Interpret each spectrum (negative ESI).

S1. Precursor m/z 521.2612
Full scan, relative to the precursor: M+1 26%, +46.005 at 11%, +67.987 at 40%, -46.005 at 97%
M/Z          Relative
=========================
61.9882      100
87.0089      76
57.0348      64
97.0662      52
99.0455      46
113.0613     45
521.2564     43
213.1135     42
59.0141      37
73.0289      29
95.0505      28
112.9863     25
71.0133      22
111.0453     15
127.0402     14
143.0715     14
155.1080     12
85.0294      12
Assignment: Ion formula probably C24H41O12-. Another ion of the same compound would help confirm this. (p = 0.81). RT 93 s. Collision energy 28.
Fragment ions: 521.2564 precursor; 213.1135 C11H17O4-; 155.1080 C9H15O2-; 143.0715 C7H11O3-; 127.0402 C6H7O3-; 113.0613 C6H9O2-; 111.0453 C6H7O2-; 99.0455 C5H7O2-; 97.0662 C6H9O-; 95.0505 C6H7O-; 87.0089 C3H3O3-; 85.0294 C4H5O2-; 73.0289 C3H5O2-; 71.0133 C3H3O2-; 59.0141 C2H3O2-; 57.0348 C3H5O-

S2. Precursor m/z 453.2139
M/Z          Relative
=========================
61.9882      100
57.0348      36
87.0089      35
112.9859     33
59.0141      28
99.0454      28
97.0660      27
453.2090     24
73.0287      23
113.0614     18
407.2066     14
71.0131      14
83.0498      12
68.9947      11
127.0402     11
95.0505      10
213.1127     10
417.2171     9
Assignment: Ion formula probably C23H33O9-. (p = 0.59) The spectrum may be mixed. RT 95 s. Collision energy 28.
Fragment ions: 453.2090 precursor; 407.2066 C22H31O7-; 213.1127 C11H17O4-; 127.0402 C6H7O3-; 113.0614 C6H9O2-; 99.0454 C5H7O2-; 97.0660 C6H9O-; 95.0505 C6H7O-; 87.0089 C3H3O3-; 83.0498 C5H7O-; 73.0287 C3H5O2-; 71.0131 C3H3O2-; 59.0141 C2H3O2-; 57.0348 C3H5O-

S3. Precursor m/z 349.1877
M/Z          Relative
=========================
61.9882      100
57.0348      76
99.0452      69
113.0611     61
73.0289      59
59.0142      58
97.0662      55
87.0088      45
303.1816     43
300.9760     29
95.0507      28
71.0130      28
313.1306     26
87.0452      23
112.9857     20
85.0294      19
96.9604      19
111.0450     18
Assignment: Ion formula probably C16H29O8-. (p = 0.59) The spectrum may be mixed. RT 97 s. Collision energy 28.
Fragment ions: 303.1816 C15H27O6-; 113.0611 C6H9O2-; 111.0450 C6H7O2-; 99.0452 C5H7O2-; 97.0662 C6H9O-; 95.0507 C6H7O-; 87.0452 C4H7O2-; 87.0088 C3H3O3-; 85.0294 C4H5O2-; 73.0289 C3H5O2-; 71.0130 C3H3O2-; 59.0142 C2H3O2-; 57.0348 C3H5O-

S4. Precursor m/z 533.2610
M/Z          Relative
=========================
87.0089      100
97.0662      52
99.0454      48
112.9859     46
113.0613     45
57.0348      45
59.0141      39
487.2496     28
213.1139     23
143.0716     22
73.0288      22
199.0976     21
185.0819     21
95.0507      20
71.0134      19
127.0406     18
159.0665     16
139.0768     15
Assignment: Composition C25H41O12-; not identified further. This scan alone may not settle the call. (p = 0.92) The spectrum may be mixed. RT 90 s. Collision energy 28.
Fragment ions: 213.1139 C11H17O4-; 199.0976 C10H15O4-; 185.0819 C9H13O4-; 159.0665 C7H11O4-; 143.0716 C7H11O3-; 139.0768 C8H11O2-; 127.0406 C6H7O3-; 113.0613 C6H9O2-; 99.0454 C5H7O2-; 97.0662 C6H9O-; 95.0507 C6H7O-; 87.0089 C3H3O3-; 73.0288 C3H5O2-; 71.0134 C3H3O2-; 59.0141 C2H3O2-; 57.0348 C3H5O-

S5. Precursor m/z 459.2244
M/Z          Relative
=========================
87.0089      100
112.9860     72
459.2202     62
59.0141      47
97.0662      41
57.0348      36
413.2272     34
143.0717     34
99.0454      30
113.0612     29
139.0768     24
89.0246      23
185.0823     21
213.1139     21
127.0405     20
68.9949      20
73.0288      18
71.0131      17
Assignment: Small ions: 143.0717 C7H11O3-, 139.0768 C8H11O2-, 127.0405 C6H7O3-, 113.0612 C6H9O2-, 99.0454 C5H7O2-, 97.0662 C6H9O-, 89.0246 C3H5O3-, 87.0089 C3H3O3-, 59.0141 C2H3O2-, 57.0348 C3H5O-. The spectrum may be mixed. RT 91 s. Collision energy 28.

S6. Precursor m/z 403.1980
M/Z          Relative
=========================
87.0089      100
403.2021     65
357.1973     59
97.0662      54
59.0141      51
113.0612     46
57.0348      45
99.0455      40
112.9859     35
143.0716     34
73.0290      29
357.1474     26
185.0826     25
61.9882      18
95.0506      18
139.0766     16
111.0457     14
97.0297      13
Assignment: Small ions: 143.0716 C7H11O3-, 113.0612 C6H9O2-, 111.0457 C6H7O2-, 99.0455 C5H7O2-, 97.0662 C6H9O-, 97.0297 C5H5O2-, 95.0506 C6H7O-, 87.0089 C3H3O3-, 59.0141 C2H3O2-, 57.0348 C3H5O-. The spectrum may be mixed. RT 91 s. Collision energy 28.

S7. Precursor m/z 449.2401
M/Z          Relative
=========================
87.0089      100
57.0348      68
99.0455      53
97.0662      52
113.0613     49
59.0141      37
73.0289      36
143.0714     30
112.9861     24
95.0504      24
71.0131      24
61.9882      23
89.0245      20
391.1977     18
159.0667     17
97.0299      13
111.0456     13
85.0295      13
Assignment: Ion formula probably C21H37O10-. The call may need more than this one scan. (p = 0.73) The spectrum may be mixed. RT 89 s. Collision energy 28.
Fragment ions: 391.1977 C18H31O9-; 159.0667 C7H11O4-; 143.0714 C7H11O3-; 113.0613 C6H9O2-; 111.0456 C6H7O2-; 99.0455 C5H7O2-; 97.0662 C6H9O-; 97.0299 C5H5O2-; 95.0504 C6H7O-; 89.0245 C3H5O3-; 87.0089 C3H3O3-; 85.0295 C4H5O2-; 73.0289 C3H5O2-; 71.0131 C3H3O2-; 59.0141 C2H3O2-; 57.0348 C3H5O-

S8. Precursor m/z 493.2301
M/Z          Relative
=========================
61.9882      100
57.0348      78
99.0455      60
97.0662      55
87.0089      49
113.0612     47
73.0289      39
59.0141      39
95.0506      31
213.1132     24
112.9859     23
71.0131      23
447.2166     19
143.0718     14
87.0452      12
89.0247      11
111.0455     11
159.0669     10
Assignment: Composition C22H37O12-; not identified further. (p = 0.99) The spectrum may be mixed. RT 93 s. Collision energy 28.
Fragment ions: 213.1132 C11H17O4-; 159.0669 C7H11O4-; 143.0718 C7H11O3-; 113.0612 C6H9O2-; 111.0455 C6H7O2-; 99.0455 C5H7O2-; 97.0662 C6H9O-; 95.0506 C6H7O-; 89.0247 C3H5O3-; 87.0452 C4H7O2-; 87.0089 C3H3O3-; 73.0289 C3H5O2-; 71.0131 C3H3O2-; 59.0141 C2H3O2-; 57.0348 C3H5O-

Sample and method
Organism: Mus musculus
Instrument: Thermo Q Exactive HF hybrid Orbitrap
Material: liver
Medium: standard chow diet
Project: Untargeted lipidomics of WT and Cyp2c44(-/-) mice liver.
